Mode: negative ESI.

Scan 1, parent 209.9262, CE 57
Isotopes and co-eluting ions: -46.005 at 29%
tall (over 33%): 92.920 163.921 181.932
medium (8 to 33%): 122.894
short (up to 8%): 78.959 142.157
Reads as inorganic or metal-containing ion. RT 8.4 min.

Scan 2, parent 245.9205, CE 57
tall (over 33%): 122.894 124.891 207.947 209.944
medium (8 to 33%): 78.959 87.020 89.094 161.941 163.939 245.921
Reads as inorganic or metal-containing ion. RT 8.3 min.

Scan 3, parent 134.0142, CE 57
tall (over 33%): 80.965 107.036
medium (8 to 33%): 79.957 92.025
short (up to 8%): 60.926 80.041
Unassigned. The spectrum may be mixed. RT 3.2 min.

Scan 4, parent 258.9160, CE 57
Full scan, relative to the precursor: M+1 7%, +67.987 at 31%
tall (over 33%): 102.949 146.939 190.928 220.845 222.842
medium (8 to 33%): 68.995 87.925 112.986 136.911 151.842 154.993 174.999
Reads as inorganic or metal-containing ion. RT 1.5 min.

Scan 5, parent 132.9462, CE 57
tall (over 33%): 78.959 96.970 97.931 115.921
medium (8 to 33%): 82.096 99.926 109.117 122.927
Reads as inorganic or metal-containing ion. The spectrum may be mixed. RT 7.0 min.

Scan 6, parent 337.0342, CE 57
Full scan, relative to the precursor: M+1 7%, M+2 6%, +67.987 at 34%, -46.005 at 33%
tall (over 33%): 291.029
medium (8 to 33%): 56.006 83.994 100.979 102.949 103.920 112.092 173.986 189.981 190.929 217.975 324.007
Reads as inorganic or metal-containing ion. RT 8.3 min.

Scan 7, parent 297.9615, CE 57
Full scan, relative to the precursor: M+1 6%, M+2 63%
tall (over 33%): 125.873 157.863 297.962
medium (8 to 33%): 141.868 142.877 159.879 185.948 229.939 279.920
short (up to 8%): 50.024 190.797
Reads as inorganic or metal-containing ion. RT 8.5 min.

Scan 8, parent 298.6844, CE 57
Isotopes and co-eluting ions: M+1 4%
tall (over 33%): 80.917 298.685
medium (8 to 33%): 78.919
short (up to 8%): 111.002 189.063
Reads as inorganic or metal-containing ion. RT 4.4 min.

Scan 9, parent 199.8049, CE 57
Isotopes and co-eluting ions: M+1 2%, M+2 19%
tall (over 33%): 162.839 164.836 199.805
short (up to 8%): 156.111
Reads as inorganic or metal-containing ion. RT 1.2 min.

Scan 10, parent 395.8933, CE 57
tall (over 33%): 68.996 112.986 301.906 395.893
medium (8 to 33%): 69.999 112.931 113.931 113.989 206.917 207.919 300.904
Reads as inorganic or metal-containing ion. RT 1.3 min.

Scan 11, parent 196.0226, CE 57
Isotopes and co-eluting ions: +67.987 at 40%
tall (over 33%): 128.035 [C5H6NO3- loss of CHNaO2]
short (up to 8%): 51.556 52.737 56.671 61.763 69.730 74.692 104.921 141.492 177.818
Tentative composition C6H7NNaO5-. Another ion of the same compound would help confirm this. RT 7.8 min.

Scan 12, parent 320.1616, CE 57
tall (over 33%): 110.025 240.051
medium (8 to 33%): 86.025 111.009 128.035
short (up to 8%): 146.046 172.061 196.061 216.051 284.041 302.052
Not annotated. The spectrum may be mixed. RT 8.7 min.

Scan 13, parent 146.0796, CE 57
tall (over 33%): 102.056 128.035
Unassigned. The spectrum may be mixed. RT 8.8 min.

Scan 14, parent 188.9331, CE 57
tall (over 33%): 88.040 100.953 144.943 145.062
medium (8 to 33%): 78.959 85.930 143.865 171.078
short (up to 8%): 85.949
Reads as inorganic or metal-containing ion. RT 8.5 min.

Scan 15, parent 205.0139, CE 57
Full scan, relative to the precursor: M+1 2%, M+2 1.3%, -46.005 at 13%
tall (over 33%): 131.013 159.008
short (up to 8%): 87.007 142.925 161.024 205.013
Precursor loses CH2O2 to 159.008, C2H2O3 to 131.013. RT 3.0 min.

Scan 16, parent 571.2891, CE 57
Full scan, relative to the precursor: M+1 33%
tall (over 33%): 78.959 [O3P-] 571.289 [C25H48O12P- (precursor)]
medium (8 to 33%): 75.017 152.995 [C3H6O5P-] 255.233 [C16H31O2-] 356.380 426.129 [C16H27O11P-•] 542.083
A weak lead: LPI 16:0, C25H49O12P, [M-H]-. RT 6.6 min.

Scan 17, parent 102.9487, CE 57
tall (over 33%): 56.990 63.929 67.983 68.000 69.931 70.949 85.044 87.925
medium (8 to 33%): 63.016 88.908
Reads as inorganic or metal-containing ion. The spectrum may be mixed. RT 8.2 min.

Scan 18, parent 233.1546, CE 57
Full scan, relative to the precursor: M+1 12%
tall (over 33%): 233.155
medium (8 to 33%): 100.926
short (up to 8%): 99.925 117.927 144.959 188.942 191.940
Tentative composition C15H21O2-. RT 5.5 min.

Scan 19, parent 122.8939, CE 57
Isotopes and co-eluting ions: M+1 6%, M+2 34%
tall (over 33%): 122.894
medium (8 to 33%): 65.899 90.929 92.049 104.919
Reads as inorganic or metal-containing ion. RT 2.1 min.

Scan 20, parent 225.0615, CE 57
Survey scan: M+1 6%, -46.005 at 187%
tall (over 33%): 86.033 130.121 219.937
Tentative composition C7H13O8-. Some main peaks are unassigned, so the spectrum may be mixed. RT 7.4 min.

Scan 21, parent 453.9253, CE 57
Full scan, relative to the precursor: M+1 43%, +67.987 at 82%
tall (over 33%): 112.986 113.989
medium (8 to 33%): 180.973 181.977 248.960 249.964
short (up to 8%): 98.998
Reads as inorganic or metal-containing ion. RT 7.4 min.

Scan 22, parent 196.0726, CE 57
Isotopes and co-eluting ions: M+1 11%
tall (over 33%): 110.072 [C5H8N3- loss of C3H2O3] 154.062 [C6H8N3O2- loss of C2H2O] 196.073 [C8H10N3O3- (precursor)]
medium (8 to 33%): 81.046 [C4H5N2-]
short (up to 8%): 78.959 152.905 161.002
Tentatively N-Acetylhistidine, CC(=O)NC(Cc1cnc[nH]1)C(=O)O (C8H11N3O3, [M-H]-). Class: Carboxylic acids and derivatives. RT 8.1 min.
Structure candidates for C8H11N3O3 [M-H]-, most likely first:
  N-Acetylhistidine, CC(=O)NC(Cc1cnc[nH]1)C(=O)O: 0.60
  3-(1-acetylimidazol-2-yl)-2-aminopropanoic acid, CC(=O)n1ccnc1CC(N)C(=O)O: 0.04
  2-acetamido-3-(1H-imidazol-2-yl)propanoic acid, CC(=O)NC(Cc1ncc[nH]1)C(=O)O (in silico): 0.03
  not listed: 0.33

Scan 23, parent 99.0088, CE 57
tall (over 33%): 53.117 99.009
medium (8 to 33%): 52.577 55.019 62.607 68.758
Ion formula C4H3O3-; adduct and structure open. This scan alone may not settle the call. RT 3.7 min.

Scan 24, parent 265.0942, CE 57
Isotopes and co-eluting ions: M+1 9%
tall (over 33%): 78.959 127.051 [C5H7N2O2-] 265.095 [C11H13N4O4- (precursor)]
medium (8 to 33%): 81.046 [C4H5N2-] 96.969 110.072 [C5H8N3-] 145.062 [C5H9N2O3-] 203.094 [C10H11N4O- loss of CH2O3] 221.104 [C10H13N4O2- loss of CO2]
short (up to 8%): 93.046 [C5H5N2-] 115.135 118.867 128.035 [C5H6NO3-] 128.995 [C3HN2O4-]
Tentative composition C11H13N4O4-. Class: Carboxylic acids and derivatives. RT 8.6 min.
Structure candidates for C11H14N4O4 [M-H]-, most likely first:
  O=C1CCC(C(=O)NC(Cc2cnc[nH]2)C(=O)O)N1: 0.10
  NC(=O)CCC(NC(=O)Cc1ncccn1)C(=O)O (in silico): 0.03
  5-amino-5-oxo-2-(pyridin-3-ylcarbamoylamino)pentanoic acid, NC(=O)CCC(NC(=O)Nc1cccnc1)C(=O)O: 0.03
  not listed: 0.84

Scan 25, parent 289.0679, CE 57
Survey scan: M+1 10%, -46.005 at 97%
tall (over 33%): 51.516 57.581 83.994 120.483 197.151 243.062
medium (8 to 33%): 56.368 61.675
Ion formula C10H13N2O8-; adduct and structure open. Some main peaks are unassigned, so the spectrum may be mixed. RT 5.2 min.

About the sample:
Species: Homo sapiens; Rickettsia parkeri
Instrument: Thermo Q Exactive HF hybrid Orbitrap
Strain: A549
Material: A549 cells
Treatment: Rickettsia parkeri infection
Time: 4 days
Sample: genotype: Rickettsia parkeri & human
Project: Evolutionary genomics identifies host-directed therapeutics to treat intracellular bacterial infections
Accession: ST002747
